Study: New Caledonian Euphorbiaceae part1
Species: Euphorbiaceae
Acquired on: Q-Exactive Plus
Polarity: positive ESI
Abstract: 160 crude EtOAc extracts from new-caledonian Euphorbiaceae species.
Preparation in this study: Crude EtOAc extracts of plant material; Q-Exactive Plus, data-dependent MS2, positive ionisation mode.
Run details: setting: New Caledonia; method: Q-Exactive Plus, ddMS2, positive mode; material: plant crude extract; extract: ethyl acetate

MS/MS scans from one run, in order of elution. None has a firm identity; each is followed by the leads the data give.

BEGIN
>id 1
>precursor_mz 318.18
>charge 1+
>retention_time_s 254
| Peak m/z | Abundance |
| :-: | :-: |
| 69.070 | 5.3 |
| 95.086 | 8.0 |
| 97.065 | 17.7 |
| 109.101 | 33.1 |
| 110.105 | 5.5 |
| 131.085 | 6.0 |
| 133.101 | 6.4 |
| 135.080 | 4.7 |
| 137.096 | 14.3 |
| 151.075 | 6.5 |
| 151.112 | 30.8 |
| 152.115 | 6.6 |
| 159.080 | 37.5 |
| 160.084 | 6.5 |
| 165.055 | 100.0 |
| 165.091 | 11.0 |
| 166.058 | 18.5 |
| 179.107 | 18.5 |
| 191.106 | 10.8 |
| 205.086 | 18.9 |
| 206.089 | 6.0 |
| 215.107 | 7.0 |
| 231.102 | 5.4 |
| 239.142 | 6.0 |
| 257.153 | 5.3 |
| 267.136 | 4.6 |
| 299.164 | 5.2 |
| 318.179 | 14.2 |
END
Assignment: Small ions: 151.112 C10H15O+, 137.096 C9H13O+, 131.085 C10H11+, 109.101 C8H13+, 97.065 C6H9O+, 95.086 C7H11+, 69.070 C5H9+.

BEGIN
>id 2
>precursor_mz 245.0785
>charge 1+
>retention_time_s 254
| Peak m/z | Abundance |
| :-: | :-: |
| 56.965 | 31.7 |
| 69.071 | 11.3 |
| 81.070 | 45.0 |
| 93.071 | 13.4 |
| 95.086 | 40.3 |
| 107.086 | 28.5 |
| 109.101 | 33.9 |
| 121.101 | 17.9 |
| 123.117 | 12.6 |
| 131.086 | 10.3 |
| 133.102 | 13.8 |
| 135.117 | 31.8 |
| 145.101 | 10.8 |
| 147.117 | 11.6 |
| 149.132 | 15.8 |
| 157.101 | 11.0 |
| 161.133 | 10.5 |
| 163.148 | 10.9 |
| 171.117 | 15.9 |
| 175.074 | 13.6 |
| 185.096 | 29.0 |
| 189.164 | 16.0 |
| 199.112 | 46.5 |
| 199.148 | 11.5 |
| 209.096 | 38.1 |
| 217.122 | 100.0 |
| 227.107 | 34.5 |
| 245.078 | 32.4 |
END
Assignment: Small ions: 131.086 C10H11+, 109.101 C8H13+, 107.086 C8H11+, 95.086 C7H11+, 93.071 C7H9+, 81.070 C6H9+.

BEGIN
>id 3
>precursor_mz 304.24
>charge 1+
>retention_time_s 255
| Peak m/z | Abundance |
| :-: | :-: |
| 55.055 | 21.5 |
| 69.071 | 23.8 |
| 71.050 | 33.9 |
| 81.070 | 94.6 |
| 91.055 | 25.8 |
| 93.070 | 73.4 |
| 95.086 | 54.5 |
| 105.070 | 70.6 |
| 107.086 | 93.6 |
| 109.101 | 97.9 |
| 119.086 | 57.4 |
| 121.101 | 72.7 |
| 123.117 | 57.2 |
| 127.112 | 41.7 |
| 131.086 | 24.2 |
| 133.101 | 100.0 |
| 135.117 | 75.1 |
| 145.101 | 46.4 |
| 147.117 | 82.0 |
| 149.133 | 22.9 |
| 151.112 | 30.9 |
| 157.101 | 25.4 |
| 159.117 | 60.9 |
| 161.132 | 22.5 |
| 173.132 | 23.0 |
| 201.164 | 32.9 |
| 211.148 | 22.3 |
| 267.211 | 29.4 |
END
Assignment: Small ions: 173.132 C13H17+, 161.132 C12H17+, 157.101 C12H13+, 151.112 C10H15O+, 149.133 C11H17+, 131.086 C10H11+, 127.112 C8H15O+, 119.086 C9H11+, 109.101 C8H13+, 107.086 C8H11+, 105.070 C8H9+, 95.086 C7H11+, 93.070 C7H9+, 91.055 C7H7+, 81.070 C6H9+, 71.050 C4H7O+, 69.071 C5H9+. Possible markers: 91.055 (benzyl or tropylium).

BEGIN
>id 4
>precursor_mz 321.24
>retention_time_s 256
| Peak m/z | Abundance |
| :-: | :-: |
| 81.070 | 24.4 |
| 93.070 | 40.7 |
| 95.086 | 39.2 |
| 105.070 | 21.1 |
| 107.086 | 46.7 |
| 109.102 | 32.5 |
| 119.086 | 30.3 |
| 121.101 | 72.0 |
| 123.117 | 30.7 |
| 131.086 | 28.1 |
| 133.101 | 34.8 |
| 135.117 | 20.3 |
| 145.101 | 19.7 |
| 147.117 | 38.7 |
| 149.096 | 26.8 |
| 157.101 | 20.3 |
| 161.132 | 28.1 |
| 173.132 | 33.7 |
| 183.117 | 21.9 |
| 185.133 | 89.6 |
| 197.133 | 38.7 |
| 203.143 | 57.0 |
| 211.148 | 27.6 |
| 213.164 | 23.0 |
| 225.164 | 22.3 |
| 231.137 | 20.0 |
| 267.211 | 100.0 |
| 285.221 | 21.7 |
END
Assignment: Small ions: 119.086 C9H11+, 109.102 C8H13+, 107.086 C8H11+, 105.070 C8H9+, 95.086 C7H11+, 93.070 C7H9+, 81.070 C6H9+.

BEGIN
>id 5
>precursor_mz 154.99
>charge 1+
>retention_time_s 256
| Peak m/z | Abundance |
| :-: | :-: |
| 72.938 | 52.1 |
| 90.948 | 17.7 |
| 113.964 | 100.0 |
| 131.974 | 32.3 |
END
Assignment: Reads as inorganic or metal-containing ion. Estimated probability 0.80.

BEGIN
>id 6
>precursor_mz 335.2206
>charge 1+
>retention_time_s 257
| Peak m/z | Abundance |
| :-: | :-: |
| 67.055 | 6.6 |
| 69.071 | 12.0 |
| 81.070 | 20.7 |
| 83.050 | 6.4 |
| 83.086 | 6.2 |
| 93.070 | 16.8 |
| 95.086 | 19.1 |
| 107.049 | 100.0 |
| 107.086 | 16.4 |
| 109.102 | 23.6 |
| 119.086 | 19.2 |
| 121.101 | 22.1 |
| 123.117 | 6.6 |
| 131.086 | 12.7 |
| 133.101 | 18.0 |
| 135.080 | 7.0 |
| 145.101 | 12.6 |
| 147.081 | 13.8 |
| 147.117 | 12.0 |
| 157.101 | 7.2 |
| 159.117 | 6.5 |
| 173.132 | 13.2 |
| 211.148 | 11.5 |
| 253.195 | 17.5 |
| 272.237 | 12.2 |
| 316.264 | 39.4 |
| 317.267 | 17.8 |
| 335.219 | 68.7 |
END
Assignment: Small ions: 173.132 C13H17+, 157.101 C12H13+, 135.080 C9H11O+, 131.086 C10H11+, 119.086 C9H11+, 109.102 C8H13+, 107.086 C8H11+, 107.049 C7H7O+, 95.086 C7H11+, 93.070 C7H9+, 83.086 C6H11+, 81.070 C6H9+, 67.055 C5H7+.

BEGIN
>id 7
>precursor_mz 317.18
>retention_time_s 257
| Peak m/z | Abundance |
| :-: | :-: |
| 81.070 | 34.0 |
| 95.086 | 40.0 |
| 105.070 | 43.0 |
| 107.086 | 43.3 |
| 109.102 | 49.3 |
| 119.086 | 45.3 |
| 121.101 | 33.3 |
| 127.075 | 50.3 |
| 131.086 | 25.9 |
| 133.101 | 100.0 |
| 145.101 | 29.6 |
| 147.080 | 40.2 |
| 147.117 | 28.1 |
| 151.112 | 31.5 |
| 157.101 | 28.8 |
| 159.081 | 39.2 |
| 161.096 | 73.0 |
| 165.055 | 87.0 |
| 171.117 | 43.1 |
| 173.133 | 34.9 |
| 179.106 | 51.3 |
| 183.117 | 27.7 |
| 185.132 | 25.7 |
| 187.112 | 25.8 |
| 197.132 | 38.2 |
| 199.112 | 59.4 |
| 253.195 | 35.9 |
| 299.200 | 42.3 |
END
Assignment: Small ions: 173.133 C13H17+, 151.112 C10H15O+, 131.086 C10H11+, 127.075 C7H11O2+, 119.086 C9H11+, 109.102 C8H13+, 107.086 C8H11+, 105.070 C8H9+, 95.086 C7H11+, 81.070 C6H9+.

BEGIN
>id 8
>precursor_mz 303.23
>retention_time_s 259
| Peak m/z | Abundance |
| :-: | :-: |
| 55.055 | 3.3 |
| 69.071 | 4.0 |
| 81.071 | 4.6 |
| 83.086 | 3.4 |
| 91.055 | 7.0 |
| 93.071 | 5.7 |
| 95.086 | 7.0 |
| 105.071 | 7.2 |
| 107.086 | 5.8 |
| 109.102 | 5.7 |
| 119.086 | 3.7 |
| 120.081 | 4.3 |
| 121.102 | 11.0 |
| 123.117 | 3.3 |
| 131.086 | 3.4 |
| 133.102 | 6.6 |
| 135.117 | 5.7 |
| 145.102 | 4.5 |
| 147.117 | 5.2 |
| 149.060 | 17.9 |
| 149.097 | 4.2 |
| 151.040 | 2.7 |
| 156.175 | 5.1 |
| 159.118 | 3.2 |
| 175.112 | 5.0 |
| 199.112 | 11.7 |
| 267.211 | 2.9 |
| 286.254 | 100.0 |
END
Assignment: Small ions: 156.175 C10H22N+, 107.086 C8H11+, 95.086 C7H11+.
